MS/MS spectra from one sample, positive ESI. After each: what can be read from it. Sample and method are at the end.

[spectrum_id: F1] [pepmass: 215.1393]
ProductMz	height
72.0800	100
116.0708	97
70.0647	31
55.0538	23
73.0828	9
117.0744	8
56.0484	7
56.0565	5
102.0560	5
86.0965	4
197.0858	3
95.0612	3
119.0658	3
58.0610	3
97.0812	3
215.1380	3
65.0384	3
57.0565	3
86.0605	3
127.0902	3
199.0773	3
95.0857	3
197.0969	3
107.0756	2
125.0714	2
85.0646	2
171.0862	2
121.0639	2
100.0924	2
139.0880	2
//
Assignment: [M+H]+ of C10H18N2O3; a weak lead is Valylproline, CC(C)C(N)C(=O)N1CCCC1C(=O)O or something close to it. Class: Carboxylic acids and derivatives. This scan alone may not settle the call. Confidence 0.59. tR 3.7 min.
Ranked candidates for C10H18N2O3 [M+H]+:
  Valylproline, CC(C)C(N)C(=O)N1CCCC1C(=O)O 0.59
  something else 0.41

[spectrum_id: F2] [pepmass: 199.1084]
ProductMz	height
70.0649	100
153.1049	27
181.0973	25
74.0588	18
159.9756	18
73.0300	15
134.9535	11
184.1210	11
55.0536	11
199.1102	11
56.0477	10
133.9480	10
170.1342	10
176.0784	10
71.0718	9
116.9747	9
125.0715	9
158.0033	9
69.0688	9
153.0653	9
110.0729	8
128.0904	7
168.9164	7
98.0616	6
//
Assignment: Losses from the precursor: H2O to 181.0973, C5H7NO3 to 70.0649. Fragments: 181.0973 C9H13N2O2+, 125.0715 C6H9N2O+, 70.0649 C4H8N+, 55.0536 C4H7+. Tentative composition C9H15N2O3+. Confidence 0.89. tR 3.7 min.

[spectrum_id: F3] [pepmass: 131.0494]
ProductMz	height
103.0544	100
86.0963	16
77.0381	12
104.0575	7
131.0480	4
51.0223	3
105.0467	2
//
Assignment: Losses from the precursor: CO to 103.0544. Low-mass fragments fit 103.0544 C8H7+, 77.0381 C6H5+. No confident formula. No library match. tR 3.7 min.

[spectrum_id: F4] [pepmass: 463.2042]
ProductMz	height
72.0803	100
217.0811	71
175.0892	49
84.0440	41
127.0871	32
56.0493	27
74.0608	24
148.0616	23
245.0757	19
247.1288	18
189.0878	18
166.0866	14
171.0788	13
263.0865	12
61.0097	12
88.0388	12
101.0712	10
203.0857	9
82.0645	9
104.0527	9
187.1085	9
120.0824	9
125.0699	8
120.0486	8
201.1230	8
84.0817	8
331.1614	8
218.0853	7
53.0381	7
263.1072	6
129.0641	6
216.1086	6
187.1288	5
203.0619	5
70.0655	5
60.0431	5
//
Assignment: Fragments: 84.0440 C4H6NO+, 72.0803 C4H10N+. Tentative composition C18H31N4O10+. Confidence 0.71. tR 3.7 min.

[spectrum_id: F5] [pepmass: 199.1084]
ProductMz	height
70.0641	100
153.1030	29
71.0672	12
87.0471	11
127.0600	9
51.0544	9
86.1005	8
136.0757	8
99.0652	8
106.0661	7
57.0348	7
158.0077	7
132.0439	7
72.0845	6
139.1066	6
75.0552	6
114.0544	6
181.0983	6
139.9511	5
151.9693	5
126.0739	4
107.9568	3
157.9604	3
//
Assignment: Losses from the precursor: CH2O2 to 153.1030. Ion C9H15N2O3+, likely [M+H]+ of C9H14N2O3; structure open. tR 3.7 min.

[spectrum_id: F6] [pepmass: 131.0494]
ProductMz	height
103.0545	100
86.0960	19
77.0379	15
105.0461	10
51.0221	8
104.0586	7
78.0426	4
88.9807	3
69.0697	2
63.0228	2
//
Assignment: Losses from the precursor: CO to 103.0545. Low-mass fragments fit 103.0545 C8H7+, 77.0379 C6H5+. No confident formula. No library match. tR 3.7 min.

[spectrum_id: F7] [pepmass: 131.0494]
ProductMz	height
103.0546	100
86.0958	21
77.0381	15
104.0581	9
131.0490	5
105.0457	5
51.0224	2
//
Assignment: Losses from the precursor: CO to 103.0546. Low-mass fragments fit 103.0546 C8H7+, 77.0381 C6H5+. No confident formula. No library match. tR 3.8 min.

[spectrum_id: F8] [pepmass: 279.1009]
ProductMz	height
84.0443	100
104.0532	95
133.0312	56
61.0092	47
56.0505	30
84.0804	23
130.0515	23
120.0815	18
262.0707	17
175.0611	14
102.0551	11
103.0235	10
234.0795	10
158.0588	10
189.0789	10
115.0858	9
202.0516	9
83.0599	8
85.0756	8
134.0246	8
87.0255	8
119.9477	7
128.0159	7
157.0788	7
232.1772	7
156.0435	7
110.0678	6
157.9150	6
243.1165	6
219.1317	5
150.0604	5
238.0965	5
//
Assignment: Losses from the precursor: CH3NO to 234.0795. Main product ions: 133.0312 C5H9O2S+, 120.0815 C8H10N+, 104.0532 C4H10NS+, 84.0804 C5H10N+, 84.0443 C4H6NO+, 56.0505 C3H6N+. Likely gamma-Glutamylmethionine, CSCCC(NC(=O)CCC(N)C(=O)O)C(=O)O or a close isomer (C10H18N2O5S, [M+H]+). Class: Carboxylic acids and derivatives. Confidence 0.75. tR 3.8 min.
Ranked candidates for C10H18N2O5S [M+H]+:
  gamma-Glutamylmethionine, CSCCC(NC(=O)CCC(N)C(=O)O)C(=O)O 0.46
  Met-Glu, CSCCC(N)C(=O)NC(CCC(=O)O)C(=O)O 0.06
  something else 0.48

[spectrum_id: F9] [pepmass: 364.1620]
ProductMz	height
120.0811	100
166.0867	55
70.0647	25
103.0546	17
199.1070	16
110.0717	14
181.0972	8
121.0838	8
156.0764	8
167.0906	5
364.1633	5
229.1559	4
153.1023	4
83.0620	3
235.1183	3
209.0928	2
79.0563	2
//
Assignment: Ion C16H22N5O5+, likely [M+H]+ of C16H21N5O5; structure open. This scan alone may not settle the call. Confidence 0.72. tR 3.8 min.
Ranked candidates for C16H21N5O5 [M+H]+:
  O=C1CCC(C(=O)N2CCCC2C(=O)NC(Cc2cnc[nH]2)C(=O)O)N1 (in silico) 0.08
  C=C(NC(C)=O)C(=O)N1CCCC1C(=O)NC(Cc1cnc[nH]1)C(=O)O (in silico) 0.05
  something else 0.87

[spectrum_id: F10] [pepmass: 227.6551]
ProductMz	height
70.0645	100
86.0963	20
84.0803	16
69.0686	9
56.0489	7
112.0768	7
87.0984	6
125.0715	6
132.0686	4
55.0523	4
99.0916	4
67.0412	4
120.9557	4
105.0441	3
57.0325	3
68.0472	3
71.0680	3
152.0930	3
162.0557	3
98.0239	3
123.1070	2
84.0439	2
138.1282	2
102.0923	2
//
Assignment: No confident formula. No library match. tR 3.8 min.

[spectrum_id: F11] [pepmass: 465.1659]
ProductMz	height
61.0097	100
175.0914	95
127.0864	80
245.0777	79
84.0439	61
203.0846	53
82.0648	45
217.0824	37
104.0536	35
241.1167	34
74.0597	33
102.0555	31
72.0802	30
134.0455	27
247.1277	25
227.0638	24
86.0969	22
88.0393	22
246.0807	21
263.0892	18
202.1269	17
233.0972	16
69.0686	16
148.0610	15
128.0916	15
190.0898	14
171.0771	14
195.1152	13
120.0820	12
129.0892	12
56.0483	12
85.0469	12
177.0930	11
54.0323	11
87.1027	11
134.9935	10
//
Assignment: Peaks explained: 245.0777 C9H13N2O6+, 203.0846 C8H15N2O2S+, 127.0864 C6H11N2O+, 84.0439 C4H6NO+. Ion C17H29N4O9S+, likely [M+H]+ of C17H28N4O9S; structure open. Confidence 0.95. tR 3.8 min.
Ranked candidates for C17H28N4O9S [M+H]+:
  CSCCC(NC(=O)C(C)N)C(=O)NC(CCC(=O)O)C(=O)NC(CC(=O)O)C(=O)O (in silico) 0.17
  something else 0.83

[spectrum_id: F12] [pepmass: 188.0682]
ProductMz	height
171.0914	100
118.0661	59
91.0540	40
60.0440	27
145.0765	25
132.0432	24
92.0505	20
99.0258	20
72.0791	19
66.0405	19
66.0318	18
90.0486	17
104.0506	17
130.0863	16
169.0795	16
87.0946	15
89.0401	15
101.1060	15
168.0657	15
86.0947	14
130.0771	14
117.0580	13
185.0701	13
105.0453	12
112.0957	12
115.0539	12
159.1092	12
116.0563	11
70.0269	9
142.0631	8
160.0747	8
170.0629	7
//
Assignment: Tentative composition C9H11NNaO2+. This scan alone may not settle the call. tR 3.8 min.

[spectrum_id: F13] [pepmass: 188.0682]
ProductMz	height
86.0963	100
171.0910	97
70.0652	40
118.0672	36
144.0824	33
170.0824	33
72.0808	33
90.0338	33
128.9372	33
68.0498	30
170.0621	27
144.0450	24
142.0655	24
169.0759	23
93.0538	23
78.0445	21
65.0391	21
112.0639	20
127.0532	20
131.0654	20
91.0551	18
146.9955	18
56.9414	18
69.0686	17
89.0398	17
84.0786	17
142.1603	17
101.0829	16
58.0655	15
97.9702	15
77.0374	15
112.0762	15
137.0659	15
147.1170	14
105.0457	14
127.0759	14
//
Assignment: Tentative composition C9H11NNaO2+. This scan alone may not settle the call. tR 3.8 min.

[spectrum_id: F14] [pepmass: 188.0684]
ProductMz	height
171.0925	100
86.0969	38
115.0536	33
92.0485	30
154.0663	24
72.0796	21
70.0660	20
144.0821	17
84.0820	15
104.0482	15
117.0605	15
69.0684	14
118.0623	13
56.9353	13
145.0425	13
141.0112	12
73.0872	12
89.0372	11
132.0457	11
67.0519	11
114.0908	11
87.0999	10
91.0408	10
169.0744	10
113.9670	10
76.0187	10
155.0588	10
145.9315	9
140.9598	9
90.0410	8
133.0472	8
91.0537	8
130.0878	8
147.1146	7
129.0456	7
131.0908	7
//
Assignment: Tentative composition C9H11NNaO2+. This scan alone may not settle the call. tR 3.8 min.

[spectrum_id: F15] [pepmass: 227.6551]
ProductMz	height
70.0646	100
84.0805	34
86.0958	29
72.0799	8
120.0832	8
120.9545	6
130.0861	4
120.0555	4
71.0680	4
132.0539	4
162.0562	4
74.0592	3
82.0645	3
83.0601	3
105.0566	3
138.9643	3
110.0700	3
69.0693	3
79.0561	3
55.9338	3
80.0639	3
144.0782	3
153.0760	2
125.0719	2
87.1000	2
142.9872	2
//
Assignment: No confident formula. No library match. tR 3.8 min.

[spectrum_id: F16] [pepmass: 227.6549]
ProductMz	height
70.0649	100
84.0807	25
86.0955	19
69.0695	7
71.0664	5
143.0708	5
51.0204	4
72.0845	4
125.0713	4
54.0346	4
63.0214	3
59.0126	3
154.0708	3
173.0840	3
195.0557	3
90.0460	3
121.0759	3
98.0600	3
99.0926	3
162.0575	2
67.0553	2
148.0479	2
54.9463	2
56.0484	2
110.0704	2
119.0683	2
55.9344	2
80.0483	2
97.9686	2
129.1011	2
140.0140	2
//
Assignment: No confident formula. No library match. tR 3.8 min.

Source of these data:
Organism: Pseudomonas aeruginosa
Mass spectrometer: timsTOF Pro
Time: grown to OD600 about 2
Medium: LB medium
Extract: methanol
Method: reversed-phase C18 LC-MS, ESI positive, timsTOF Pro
Material: bacterial cell pellet
Strain: isolate F1864
Dataset: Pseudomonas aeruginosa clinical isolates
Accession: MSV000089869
